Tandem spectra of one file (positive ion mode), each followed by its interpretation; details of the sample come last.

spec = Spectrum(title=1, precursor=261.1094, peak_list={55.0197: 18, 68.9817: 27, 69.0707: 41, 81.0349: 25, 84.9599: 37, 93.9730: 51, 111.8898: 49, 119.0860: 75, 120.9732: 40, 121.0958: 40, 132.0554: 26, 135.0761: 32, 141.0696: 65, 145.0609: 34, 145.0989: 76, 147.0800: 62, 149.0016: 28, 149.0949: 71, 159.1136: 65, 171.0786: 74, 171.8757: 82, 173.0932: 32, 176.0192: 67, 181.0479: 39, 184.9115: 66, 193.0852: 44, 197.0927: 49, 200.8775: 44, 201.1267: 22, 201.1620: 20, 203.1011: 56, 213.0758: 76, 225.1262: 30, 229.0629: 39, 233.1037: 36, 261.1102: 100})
Ion formula probably C13H18NaO4+.

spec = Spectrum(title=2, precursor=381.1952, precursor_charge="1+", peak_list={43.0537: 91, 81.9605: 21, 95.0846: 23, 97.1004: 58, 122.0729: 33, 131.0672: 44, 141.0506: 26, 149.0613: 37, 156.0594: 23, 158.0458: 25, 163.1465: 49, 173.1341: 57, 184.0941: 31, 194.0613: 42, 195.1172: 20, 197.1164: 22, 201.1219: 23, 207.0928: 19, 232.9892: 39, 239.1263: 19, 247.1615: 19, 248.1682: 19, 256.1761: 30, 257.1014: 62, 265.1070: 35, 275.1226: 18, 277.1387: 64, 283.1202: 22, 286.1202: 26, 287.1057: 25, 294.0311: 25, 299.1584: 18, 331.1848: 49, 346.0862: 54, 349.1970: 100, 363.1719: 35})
Fragments with one fitting formula: 97.1004 C7H13+, 43.0537 C3H7+.

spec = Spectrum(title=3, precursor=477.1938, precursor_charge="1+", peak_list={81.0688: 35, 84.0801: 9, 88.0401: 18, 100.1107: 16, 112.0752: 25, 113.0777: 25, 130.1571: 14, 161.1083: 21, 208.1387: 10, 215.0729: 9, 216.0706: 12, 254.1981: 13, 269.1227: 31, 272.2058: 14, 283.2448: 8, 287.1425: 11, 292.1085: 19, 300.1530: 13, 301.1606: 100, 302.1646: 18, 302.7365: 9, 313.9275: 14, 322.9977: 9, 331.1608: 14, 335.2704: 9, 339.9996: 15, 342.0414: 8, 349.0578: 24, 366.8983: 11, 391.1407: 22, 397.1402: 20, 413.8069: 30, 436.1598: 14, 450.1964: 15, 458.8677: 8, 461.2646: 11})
Losses from the precursor: C6H8O6 to 301.1606. Fragments with one fitting formula: 88.0401 C3H6NO2+, 84.0801 C5H10N+.

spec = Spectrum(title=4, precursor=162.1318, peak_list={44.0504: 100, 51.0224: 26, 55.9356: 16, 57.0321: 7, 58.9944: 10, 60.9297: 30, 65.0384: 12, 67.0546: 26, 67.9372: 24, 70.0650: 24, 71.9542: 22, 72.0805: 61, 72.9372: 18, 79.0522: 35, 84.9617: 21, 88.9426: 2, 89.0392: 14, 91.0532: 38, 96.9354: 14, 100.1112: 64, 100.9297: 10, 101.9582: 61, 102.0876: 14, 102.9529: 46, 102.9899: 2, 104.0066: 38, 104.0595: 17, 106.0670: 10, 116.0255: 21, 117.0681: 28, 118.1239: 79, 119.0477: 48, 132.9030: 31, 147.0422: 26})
Fragments with one fitting formula: 100.1112 C6H14N+, 72.0805 C4H10N+, 44.0504 C2H6N+.

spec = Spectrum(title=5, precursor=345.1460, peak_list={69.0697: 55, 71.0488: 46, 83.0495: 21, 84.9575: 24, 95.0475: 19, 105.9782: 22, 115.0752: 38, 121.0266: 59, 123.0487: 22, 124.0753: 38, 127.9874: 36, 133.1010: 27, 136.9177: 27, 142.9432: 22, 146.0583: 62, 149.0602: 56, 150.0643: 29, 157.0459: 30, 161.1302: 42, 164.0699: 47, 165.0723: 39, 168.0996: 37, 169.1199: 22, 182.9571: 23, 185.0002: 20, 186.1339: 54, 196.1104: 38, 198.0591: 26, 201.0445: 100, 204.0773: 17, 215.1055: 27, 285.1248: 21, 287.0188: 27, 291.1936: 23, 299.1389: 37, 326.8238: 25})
Losses from the precursor: CH2O2 to 299.1389, C2H4O2 to 285.1248. Fragments with one fitting formula: 133.1010 C10H13+, 69.0697 C5H9+.

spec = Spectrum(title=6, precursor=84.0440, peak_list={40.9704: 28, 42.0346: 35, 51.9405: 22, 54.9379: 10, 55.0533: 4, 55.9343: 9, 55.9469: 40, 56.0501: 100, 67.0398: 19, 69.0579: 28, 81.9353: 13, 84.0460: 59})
Losses from the precursor: CO to 56.0501. Fragments with one fitting formula: 56.0501 C3H6N+, 42.0346 C2H4N+.

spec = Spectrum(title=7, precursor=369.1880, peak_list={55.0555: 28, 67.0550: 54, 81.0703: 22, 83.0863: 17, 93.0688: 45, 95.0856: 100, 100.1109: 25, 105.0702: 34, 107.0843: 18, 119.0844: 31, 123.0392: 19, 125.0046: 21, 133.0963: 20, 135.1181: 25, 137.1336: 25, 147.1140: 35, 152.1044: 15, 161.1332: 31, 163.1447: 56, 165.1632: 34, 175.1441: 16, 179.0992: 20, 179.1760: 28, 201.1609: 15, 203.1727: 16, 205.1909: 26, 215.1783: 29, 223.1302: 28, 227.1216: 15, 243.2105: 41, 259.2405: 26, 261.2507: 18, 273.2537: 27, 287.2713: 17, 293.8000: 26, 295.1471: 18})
Ion formula probably C17H30NaO7+. The call may need more than this one scan.
Annotated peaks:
- 67.0550 C5H7+
- 81.0703 C6H9+
- 83.0863 C6H11+
- 93.0688 C7H9+
- 95.0856 C7H11+
- 105.0702 C8H9+
- 107.0843 C8H11+
- 119.0844 C9H11+
- 161.1332 C12H17+
- 165.1632 C12H21+
- 223.1302 C11H20NaO3+

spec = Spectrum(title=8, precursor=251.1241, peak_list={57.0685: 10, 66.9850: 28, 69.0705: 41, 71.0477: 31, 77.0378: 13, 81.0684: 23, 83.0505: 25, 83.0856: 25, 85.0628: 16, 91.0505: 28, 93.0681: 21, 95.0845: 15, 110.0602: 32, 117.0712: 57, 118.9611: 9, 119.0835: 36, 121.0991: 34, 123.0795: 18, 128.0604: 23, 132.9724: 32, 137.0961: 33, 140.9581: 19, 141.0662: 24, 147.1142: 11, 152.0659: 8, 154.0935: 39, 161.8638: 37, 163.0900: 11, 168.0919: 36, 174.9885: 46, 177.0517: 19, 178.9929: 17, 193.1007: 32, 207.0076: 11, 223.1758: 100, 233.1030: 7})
Fragments with one fitting formula: 83.0856 C6H11+, 69.0705 C5H9+.

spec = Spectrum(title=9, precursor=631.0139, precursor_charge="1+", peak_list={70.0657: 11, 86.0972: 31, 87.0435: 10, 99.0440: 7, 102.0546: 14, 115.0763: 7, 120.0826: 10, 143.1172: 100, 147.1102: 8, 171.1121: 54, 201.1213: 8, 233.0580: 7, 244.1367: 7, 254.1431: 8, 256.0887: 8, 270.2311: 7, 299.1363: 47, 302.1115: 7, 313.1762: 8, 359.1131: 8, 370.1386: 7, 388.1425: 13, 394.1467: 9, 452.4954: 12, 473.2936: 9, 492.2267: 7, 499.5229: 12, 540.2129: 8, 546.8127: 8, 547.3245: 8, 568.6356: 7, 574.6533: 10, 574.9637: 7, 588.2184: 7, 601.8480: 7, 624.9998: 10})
Fragments with one fitting formula: 115.0763 C6H11O2+, 102.0546 C4H8NO2+, 87.0435 C4H7O2+, 86.0972 C5H12N+, 70.0657 C4H8N+.

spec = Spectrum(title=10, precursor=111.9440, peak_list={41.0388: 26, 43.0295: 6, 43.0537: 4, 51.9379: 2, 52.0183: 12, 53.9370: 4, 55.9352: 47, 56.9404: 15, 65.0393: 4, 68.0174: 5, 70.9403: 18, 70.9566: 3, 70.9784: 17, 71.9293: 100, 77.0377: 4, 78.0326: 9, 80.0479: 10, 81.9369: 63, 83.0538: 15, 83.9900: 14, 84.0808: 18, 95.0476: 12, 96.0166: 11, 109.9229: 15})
Likely inorganic or metal-containing ion.

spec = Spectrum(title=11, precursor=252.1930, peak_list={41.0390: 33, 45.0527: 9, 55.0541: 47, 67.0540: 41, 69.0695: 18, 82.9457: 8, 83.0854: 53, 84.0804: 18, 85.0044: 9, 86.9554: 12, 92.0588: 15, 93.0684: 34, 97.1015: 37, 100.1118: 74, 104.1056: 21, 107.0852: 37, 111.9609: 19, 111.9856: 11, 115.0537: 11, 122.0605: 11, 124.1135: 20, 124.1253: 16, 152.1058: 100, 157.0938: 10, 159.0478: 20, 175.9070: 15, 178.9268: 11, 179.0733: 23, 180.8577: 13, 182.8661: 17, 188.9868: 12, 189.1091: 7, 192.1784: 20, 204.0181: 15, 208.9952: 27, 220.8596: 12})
Fragments with one fitting formula: 100.1118 C6H14N+, 97.1015 C7H13+, 84.0804 C5H10N+, 83.0854 C6H11+, 69.0695 C5H9+, 55.0541 C4H7+, 41.0390 C3H5+.

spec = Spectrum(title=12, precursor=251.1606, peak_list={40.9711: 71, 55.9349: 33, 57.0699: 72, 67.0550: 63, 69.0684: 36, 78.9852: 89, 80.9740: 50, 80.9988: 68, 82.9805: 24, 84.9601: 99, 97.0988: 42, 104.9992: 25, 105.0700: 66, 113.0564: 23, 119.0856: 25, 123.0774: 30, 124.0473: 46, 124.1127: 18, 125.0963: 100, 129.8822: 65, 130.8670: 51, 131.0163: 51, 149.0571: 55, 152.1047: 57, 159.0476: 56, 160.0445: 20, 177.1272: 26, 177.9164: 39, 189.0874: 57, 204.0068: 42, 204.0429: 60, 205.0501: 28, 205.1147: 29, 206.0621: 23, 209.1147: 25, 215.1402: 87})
Losses from the precursor: 2 H2O to 215.1402. Fragments with one fitting formula: 67.0550 C5H7+, 57.0699 C4H9+.

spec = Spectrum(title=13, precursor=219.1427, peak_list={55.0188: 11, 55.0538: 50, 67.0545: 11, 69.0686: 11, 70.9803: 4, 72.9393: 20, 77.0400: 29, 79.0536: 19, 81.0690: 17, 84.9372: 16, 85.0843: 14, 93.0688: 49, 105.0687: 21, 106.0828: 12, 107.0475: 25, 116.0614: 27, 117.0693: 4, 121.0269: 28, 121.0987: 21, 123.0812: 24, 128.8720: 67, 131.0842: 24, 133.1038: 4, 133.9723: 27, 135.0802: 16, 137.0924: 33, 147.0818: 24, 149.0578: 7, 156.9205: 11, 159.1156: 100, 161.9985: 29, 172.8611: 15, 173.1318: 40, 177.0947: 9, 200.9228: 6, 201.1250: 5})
Fragments with one fitting formula: 55.0538 C4H7+.

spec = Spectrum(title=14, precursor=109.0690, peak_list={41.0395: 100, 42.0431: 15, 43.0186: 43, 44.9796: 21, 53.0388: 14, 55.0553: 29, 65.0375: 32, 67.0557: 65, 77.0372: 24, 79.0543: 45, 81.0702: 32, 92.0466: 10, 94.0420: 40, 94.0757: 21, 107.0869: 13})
Unknown.

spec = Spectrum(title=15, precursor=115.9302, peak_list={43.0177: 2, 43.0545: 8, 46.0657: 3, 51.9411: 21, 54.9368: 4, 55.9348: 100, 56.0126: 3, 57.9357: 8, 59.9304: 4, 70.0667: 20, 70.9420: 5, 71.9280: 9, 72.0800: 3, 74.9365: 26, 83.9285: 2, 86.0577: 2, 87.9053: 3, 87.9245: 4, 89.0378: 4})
Likely inorganic or metal-containing ion.

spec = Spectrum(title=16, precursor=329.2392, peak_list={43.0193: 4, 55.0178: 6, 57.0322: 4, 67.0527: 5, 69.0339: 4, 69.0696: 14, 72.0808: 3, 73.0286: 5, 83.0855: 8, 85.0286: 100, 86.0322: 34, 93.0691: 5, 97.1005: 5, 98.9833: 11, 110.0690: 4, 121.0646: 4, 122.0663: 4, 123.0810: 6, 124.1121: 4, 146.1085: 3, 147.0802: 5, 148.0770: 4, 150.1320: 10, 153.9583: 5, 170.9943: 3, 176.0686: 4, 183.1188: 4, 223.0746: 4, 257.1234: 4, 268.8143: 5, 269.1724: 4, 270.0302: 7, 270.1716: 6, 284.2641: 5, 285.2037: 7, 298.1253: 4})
Fragments with one fitting formula: 123.0810 C8H11O+, 97.1005 C7H13+, 85.0286 C4H5O2+, 83.0855 C6H11+, 69.0696 C5H9+, 55.0178 C3H3O+.

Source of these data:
Species: Homo sapiens
Instrument: 6545 Q-TOF LC/MS
Title: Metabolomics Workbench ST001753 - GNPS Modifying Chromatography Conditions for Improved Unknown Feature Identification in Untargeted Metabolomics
